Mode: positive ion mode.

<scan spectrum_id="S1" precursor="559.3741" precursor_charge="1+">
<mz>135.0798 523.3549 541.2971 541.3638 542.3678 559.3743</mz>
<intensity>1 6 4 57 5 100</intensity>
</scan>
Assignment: Best ion formula, uncertain: C32H51N2O6+. It comes off at 678 s.
Chance of each structure for C32H50N2O6 [M+H]+: CC1CC(C)CC(C)C(O)C(C#N)=CC=CCC(C2CCCC2C(=O)N2CCOCC2)OC(=O)CC(O)C(C)C1, p=12% | CC1(C)CC(C(CC(=O)O)NC(=O)CON=C2C=C3CCC4C(CCC5(C)C4CCC5(C)O)C3(C)CC2)CCO1, p=4% | not listed, p=84%
Peaks: 523.3549 C32H47N2O4+ | 541.3638 C32H49N2O5+ | 559.3743 C32H51N2O6+ (precursor)

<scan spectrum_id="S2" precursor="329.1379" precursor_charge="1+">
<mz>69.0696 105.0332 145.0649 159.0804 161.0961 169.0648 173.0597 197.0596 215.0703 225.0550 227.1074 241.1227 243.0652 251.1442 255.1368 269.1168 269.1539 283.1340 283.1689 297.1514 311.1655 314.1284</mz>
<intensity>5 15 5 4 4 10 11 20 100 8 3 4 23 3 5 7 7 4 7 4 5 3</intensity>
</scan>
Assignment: Ion C19H21O5+, likely [M+H]+ of C19H20O5; structure open. It comes off at 720 s.
Peaks: 69.0696 C5H9+ | 105.0332 C7H5O+ | 145.0649 C10H9O+ | 161.0961 C11H13O+ | 169.0648 C12H9O+ | 173.0597 C11H9O2+ | 197.0596 C13H9O2+ | 215.0703 C13H11O3+ | 225.0550 C14H9O3+ | 241.1227 C16H17O2+ | 243.0652 C14H11O4+ | 269.1168 C17H17O3+

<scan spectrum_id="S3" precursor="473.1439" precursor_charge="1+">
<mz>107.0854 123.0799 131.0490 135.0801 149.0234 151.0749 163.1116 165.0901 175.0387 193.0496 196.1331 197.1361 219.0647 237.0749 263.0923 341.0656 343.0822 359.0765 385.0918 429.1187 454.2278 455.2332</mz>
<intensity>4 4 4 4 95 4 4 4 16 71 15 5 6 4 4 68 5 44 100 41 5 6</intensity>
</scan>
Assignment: Tentatively O=C1OCCOCCOC(=O)c2cccc(c2)C(=O)OCCOCCOC(=O)c2cccc1c2 or a related isomer (C24H24O10, [M+H]+). It comes off at 732 s.
Chance of each structure for C24H24O10 [M+H]+: O=C1OCCOCCOC(=O)c2ccc(cc2)C(=O)OCCOCCOC(=O)c2ccc1cc2, p=30% | O=C1OCCOCCOC(=O)c2cccc(c2)C(=O)OCCOCCOC(=O)c2cccc1c2, p=10% | O=C1OCCOCCOC(=O)c2ccccc2C(=O)OCCOCCOC(=O)c2ccccc21, p=5% | not listed, p=55%
Peaks: 135.0801 C9H11O+ | 149.0234 C8H5O3+ | 151.0749 C9H11O2+ | 163.1116 C11H15O+ | 165.0901 C10H13O2+ | 175.0387 C10H7O3+ | 193.0496 C10H9O4+ | 219.0647 C12H11O4+ | 263.0923 C14H15O5+ | 341.0656 C18H13O7+ | 343.0822 C18H15O7+ | 359.0765 C18H15O8+ | 385.0918 C20H17O8+ | 429.1187 C22H21O9+

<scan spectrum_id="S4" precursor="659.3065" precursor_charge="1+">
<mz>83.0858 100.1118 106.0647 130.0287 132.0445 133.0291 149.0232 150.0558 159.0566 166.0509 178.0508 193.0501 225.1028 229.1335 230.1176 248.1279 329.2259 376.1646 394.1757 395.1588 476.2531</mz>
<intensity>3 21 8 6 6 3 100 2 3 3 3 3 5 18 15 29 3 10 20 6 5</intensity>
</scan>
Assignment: By mass alone: 106.0647 C7H8N+, 100.1118 C6H14N+. It comes off at 749 s.

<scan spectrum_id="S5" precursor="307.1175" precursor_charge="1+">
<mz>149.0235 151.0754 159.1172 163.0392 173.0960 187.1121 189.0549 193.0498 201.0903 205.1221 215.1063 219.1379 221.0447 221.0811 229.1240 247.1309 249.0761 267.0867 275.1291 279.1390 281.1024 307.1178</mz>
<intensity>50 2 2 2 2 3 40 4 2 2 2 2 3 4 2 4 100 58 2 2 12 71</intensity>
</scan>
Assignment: Best ion formula, uncertain: C16H19O6+. It comes off at 795 s.
Peaks: 149.0235 C8H5O3+ | 189.0549 C11H9O3+ | 193.0498 C10H9O4+ | 249.0761 C13H13O5+ | 267.0867 C13H15O6+ | 281.1024 C14H17O6+ | 307.1178 C16H19O6+ (precursor)

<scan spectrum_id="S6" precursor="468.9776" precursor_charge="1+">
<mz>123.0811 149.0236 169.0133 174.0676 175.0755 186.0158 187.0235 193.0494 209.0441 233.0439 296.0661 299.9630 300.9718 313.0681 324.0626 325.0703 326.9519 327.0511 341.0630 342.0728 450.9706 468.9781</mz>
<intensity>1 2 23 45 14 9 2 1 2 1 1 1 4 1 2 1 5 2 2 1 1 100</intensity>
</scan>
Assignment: Unknown. It comes off at 828 s.

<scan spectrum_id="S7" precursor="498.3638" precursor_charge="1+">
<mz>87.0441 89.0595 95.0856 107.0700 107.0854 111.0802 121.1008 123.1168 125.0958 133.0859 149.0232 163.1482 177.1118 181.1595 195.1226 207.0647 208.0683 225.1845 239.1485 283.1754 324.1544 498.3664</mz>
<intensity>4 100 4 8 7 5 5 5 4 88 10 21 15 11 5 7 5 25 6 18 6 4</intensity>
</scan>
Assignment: Ion C24H52NO9+, likely [M+NH4]+ of C24H48O9; structure open. It comes off at 829 s.
Peaks: 89.0595 C4H9O2+ | 95.0856 C7H11+ | 107.0700 C4H11O3+ | 107.0854 C8H11+ | 111.0802 C7H11O+ | 121.1008 C9H13+ | 123.1168 C9H15+ | 125.0958 C8H13O+ | 133.0859 C6H13O3+ | 149.0232 C8H5O3+ | 163.1482 C12H19+ | 177.1118 C8H17O4+ | 181.1595 C12H21O+ | 195.1226 C8H19O5+ | 207.0647 C11H11O4+ | 225.1845 C14H25O2+ | 239.1485 C10H23O6+ | 283.1754 C12H27O7+ | 498.3664 C24H52NO9+ (precursor)

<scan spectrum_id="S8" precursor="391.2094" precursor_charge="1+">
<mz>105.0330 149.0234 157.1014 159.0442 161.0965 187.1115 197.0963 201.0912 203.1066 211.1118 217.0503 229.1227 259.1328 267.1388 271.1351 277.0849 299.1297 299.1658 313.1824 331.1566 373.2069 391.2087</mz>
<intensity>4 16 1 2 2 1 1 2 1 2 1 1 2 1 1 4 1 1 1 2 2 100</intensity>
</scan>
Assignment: Best ion formula, uncertain: C20H32NaO6+. It comes off at 864 s.
Peaks: 105.0330 C7H5O+ | 149.0234 C8H5O3+ | 157.1014 C12H13+ | 159.0442 C10H7O2+ | 161.0965 C11H13O+ | 187.1115 C13H15O+ | 197.0963 C14H13O+ | 201.0912 C13H13O2+ | 203.1066 C13H15O2+ | 211.1118 C15H15O+ | 267.1388 C18H19O2+ | 391.2087 C20H32NaO6+ (precursor)

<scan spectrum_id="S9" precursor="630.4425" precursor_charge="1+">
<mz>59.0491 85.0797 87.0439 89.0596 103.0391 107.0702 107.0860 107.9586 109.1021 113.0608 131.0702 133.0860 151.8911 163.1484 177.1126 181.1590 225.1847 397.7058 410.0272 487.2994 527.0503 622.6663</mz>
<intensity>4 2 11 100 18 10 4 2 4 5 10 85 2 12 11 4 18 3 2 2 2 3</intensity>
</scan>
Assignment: Tentatively CCCCCCCCCC(=O)OCCOCCOCCOCCOCCOCCOCCOCCOCCOCCO or a related isomer (C30H60O12, [M+NH4]+). It comes off at 887 s.
Peaks: 87.0439 C4H7O2+ | 89.0596 C4H9O2+ | 103.0391 C4H7O3+ | 107.0702 C4H11O3+ | 107.0860 C8H11+ | 109.1021 C8H13+ | 131.0702 C6H11O3+ | 133.0860 C6H13O3+ | 163.1484 C12H19+ | 177.1126 C8H17O4+ | 181.1590 C12H21O+ | 225.1847 C14H25O2+

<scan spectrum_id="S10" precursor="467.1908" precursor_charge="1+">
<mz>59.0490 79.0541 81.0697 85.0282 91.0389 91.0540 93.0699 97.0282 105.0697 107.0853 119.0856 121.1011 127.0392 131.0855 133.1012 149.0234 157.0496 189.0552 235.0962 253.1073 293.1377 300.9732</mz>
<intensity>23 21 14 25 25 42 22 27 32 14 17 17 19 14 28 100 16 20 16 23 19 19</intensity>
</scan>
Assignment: Best ion formula, uncertain: C23H31O10+. Another ion of the same compound would help confirm this. It comes off at 912 s.
Peaks: 59.0490 C3H7O+ | 79.0541 C6H7+ | 81.0697 C6H9+ | 85.0282 C4H5O2+ | 91.0389 C3H7O3+ | 91.0540 C7H7+ | 93.0699 C7H9+ | 97.0282 C5H5O2+ | 105.0697 C8H9+ | 107.0853 C8H11+ | 119.0856 C9H11+ | 121.1011 C9H13+ | 127.0392 C6H7O3+ | 131.0855 C10H11+ | 133.1012 C10H13+ | 149.0234 C8H5O3+ | 157.0496 C7H9O4+ | 189.0552 C11H9O3+ | 235.0962 C13H15O4+ | 253.1073 C13H17O5+ | 293.1377 C16H21O5+

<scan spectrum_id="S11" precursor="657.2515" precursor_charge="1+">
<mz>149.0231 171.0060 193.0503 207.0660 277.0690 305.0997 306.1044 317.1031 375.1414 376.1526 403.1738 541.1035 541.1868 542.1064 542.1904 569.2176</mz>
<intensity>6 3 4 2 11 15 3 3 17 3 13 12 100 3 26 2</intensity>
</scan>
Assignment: Ion C32H42NaO13+, likely [M+Na]+ of C32H42O13; structure open. It comes off at 922 s.

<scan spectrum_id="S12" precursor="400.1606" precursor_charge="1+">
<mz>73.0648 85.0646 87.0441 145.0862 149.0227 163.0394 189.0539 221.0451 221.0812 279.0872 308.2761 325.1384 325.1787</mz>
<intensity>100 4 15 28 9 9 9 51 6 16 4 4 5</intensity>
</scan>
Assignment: Best ion formula, uncertain: C18H26NO9+. It comes off at 934 s.
Peaks: 73.0648 C4H9O+ | 85.0646 C5H9O+ | 87.0441 C4H7O2+ | 145.0862 C7H13O3+ | 149.0227 C8H5O3+ | 163.0394 C9H7O3+ | 189.0539 C11H9O3+ | 221.0451 C11H9O5+ | 221.0812 C12H13O4+ | 279.0872 C14H15O6+

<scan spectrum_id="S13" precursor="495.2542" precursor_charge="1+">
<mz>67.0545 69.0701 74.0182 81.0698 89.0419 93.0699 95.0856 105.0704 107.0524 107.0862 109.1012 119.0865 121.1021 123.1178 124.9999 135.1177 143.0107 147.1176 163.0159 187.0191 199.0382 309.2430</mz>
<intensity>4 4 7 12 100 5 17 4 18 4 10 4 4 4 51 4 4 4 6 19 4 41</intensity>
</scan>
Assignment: Best ion formula, uncertain: C20H36N6NaO7+. This spectrum alone may not be enough to confirm it. It comes off at 978 s.
Peaks: 67.0545 C5H7+ | 81.0698 C6H9+ | 93.0699 C7H9+ | 95.0856 C7H11+ | 109.1012 C8H13+ | 121.1021 C9H13+ | 123.1178 C9H15+ | 135.1177 C10H15+

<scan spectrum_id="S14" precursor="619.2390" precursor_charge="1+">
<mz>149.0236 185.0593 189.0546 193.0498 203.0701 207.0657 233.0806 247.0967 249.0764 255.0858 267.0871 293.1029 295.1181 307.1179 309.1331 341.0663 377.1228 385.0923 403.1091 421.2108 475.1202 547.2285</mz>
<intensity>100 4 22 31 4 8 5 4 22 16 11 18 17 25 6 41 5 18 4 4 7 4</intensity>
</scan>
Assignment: Tentative formulas, best first: C31H39O13+ (score 0.86, explains 94%). Top candidate: [M+H]+ of C31H38O13. Assuming C31H39O13+: peaks explained: 385.0923 C20H17O8+, 377.1228 C19H21O8+, 341.0663 C18H13O7+, 309.1331 C16H21O6+, 307.1179 C16H19O6+, 295.1181 C15H19O6+, 293.1029 C15H17O6+, 267.0871 C13H15O6+, 255.0858 C12H15O6+, 249.0764 C13H13O5+, 247.0967 C14H15O4+, 233.0806 C13H13O4+, 207.0657 C11H11O4+, 193.0498 C10H9O4+, 189.0546 C11H9O3+, 149.0236 C8H5O3+. It comes off at 986 s.

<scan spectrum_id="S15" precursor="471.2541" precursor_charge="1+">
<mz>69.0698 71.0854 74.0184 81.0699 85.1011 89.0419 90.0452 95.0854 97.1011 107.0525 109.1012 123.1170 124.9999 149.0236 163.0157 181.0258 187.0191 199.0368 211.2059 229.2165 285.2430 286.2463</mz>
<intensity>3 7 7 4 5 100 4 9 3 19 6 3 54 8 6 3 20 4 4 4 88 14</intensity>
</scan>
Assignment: Best ion formula, uncertain: C21H44O7PS+. It comes off at 1006 s.
Peaks: 71.0854 C5H11+ | 85.1011 C6H13+ | 89.0419 C4H9S+ | 95.0854 C7H11+ | 107.0525 C4H11OS+ | 109.1012 C8H13+ | 124.9999 C2H6O4P+ | 149.0236 C8H5O3+ | 163.0157 C5H8O4P+ | 187.0191 C4H12O4PS+ | 211.2059 C14H27O+ | 285.2430 C17H33O3+

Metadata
Source given for the study: environmental samples
Mass spectrometer: Q Exactive
Preparation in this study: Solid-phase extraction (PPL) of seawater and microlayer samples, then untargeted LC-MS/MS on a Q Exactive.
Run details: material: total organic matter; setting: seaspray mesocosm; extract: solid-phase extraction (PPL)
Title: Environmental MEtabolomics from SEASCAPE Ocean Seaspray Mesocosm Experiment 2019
